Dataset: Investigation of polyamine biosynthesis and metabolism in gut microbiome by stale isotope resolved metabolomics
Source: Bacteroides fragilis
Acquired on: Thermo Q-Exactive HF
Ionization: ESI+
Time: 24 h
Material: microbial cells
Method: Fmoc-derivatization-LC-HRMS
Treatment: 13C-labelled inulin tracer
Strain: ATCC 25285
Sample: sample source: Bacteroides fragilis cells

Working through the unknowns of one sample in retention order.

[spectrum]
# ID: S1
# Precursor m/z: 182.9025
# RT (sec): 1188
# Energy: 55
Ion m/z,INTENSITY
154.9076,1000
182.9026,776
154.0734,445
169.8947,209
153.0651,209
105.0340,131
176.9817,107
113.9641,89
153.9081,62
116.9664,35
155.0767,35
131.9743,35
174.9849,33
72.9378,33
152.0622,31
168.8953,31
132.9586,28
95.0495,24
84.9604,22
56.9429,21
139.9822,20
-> Likely inorganic or metal-containing ion. Estimated probability 0.80.

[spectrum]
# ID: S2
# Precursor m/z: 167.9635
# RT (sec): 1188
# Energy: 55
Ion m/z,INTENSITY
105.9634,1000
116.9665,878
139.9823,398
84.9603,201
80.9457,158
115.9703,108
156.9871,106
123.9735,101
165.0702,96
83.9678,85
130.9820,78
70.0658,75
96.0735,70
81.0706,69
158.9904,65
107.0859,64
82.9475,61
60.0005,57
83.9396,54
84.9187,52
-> Likely inorganic or metal-containing ion. Estimated probability 0.80.

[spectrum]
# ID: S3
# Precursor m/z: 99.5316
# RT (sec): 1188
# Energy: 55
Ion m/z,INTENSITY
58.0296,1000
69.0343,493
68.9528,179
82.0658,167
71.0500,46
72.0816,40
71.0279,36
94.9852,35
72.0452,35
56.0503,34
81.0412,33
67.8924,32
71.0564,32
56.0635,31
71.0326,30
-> No formula scored well. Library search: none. The spectrum may be mixed.

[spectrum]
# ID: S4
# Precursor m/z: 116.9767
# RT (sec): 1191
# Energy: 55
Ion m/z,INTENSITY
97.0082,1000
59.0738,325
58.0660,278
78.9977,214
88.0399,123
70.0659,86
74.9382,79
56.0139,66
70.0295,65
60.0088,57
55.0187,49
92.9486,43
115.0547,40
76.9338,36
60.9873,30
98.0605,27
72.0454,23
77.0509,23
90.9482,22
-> No formula scored well. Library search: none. The spectrum may be mixed.

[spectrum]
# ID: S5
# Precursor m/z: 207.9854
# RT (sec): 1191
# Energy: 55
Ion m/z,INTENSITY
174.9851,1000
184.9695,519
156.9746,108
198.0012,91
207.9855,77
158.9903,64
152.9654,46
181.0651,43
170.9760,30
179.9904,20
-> Likely inorganic or metal-containing ion. Estimated probability 0.80.

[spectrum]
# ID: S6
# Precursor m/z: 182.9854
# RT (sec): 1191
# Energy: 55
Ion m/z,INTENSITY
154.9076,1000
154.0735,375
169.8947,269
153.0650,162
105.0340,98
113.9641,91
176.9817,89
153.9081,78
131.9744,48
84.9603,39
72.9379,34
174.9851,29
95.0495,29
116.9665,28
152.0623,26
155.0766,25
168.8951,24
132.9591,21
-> Likely inorganic or metal-containing ion. Estimated probability 0.80. The spectrum may be mixed.

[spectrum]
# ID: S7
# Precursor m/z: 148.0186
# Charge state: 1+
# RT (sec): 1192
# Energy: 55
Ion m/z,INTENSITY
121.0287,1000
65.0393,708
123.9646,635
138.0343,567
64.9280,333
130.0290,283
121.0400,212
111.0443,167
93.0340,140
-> Low-mass fragments fit 65.0393 C5H5+. No formula scored well. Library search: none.

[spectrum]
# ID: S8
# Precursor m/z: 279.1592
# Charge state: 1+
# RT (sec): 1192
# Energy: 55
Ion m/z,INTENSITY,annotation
149.0236,1000,C8H5O3+ loss of C8H18O
84.9604,131,
121.0286,54,C7H5O2+ loss of C9H18O2
150.0268,53,
70.8994,34,
134.9484,31,
84.1189,30,
77.0626,30,
57.0707,30,
224.1784,29,
73.8897,29,
76.9965,26,
189.2168,24,
-> Likely formula C16H22O4 ([M+H]+, ion C16H23O4+). Likely class: Benzene and substituted derivatives. Estimated probability 0.85.
Ranked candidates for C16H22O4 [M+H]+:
  Dibutyl phthalate, CCCCOC(=O)c1ccccc1C(=O)OCCCC 0.39
  Diisobutyl phthalate, CC(C)COC(=O)c1ccccc1C(=O)OCC(C)C 0.14
  Octyl hydrogen phthalate, CCCCCCCCOC(=O)c1ccccc1C(=O)O 0.11
  not listed 0.36

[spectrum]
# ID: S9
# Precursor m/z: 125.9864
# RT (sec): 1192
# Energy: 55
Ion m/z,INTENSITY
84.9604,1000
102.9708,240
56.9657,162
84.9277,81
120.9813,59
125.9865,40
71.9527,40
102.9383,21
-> Likely calcium adduct ion: CaC3H4NO2+. Estimated probability 0.65.

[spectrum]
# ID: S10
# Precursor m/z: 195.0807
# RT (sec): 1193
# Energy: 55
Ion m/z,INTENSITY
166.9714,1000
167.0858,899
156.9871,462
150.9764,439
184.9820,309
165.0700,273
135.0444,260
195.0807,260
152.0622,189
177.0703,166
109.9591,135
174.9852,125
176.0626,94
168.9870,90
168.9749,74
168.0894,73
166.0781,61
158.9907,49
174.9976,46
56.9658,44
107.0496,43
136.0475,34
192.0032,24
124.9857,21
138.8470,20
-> The ion is C14H11O+. Much of the strong signal is not assigned to this ion. The spectrum may be mixed.

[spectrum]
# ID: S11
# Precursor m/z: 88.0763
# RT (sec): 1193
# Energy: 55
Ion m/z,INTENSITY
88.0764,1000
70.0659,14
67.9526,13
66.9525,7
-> Tentative composition C4H10NO+.

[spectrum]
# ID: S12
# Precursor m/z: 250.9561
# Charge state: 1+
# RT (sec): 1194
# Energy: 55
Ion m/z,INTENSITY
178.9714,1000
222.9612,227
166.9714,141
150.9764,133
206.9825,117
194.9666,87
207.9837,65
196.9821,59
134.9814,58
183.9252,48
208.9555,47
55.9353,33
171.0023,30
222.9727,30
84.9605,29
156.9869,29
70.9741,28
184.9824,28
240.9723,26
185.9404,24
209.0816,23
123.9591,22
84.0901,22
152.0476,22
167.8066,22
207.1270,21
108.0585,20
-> Likely inorganic or metal-containing ion. Estimated probability 0.80.

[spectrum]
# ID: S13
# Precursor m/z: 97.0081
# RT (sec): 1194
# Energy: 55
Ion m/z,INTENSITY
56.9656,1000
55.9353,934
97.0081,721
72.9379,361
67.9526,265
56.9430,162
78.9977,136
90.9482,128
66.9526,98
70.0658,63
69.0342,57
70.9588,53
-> Likely inorganic or metal-containing ion. Estimated probability 0.80.

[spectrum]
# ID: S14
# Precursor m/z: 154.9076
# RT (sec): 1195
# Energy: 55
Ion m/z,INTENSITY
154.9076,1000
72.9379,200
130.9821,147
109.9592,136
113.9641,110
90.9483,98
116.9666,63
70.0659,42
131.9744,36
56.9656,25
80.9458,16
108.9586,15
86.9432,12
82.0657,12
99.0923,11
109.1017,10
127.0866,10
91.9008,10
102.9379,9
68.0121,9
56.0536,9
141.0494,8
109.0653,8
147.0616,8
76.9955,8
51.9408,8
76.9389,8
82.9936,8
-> Likely inorganic or metal-containing ion. Estimated probability 0.80. The spectrum may be mixed.

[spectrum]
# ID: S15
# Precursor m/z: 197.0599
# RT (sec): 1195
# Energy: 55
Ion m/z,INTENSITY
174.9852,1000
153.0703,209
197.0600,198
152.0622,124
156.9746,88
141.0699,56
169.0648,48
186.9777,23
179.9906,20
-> Likely formula C13H8O2 ([M+H]+, ion C13H9O2+). Much of the strong signal is not assigned to this ion.

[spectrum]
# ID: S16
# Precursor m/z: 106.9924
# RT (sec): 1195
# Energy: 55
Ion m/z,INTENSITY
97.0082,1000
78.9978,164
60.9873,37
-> Likely aluminium adduct ion: AlCH4O4+. Estimated probability 0.80.

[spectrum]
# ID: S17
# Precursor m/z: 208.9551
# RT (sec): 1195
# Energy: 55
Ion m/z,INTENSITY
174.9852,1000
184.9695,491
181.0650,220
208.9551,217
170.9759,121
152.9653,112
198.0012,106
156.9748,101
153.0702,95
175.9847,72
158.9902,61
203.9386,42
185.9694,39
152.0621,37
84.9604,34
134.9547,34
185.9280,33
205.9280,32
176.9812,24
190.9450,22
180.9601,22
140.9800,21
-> Likely inorganic or metal-containing ion. Estimated probability 0.80.

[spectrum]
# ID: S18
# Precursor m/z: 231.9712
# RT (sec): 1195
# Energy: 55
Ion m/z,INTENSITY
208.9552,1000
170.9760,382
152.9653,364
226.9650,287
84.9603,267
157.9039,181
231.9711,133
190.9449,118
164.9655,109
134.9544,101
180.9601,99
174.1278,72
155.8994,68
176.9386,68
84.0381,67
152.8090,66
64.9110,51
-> Likely inorganic or metal-containing ion. Estimated probability 0.80.

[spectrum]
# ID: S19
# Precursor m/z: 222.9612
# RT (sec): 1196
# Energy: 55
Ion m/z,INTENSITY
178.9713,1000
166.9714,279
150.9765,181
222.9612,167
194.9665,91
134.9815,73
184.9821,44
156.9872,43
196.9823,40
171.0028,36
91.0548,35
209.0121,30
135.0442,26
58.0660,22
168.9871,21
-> Likely inorganic or metal-containing ion. Estimated probability 0.80.
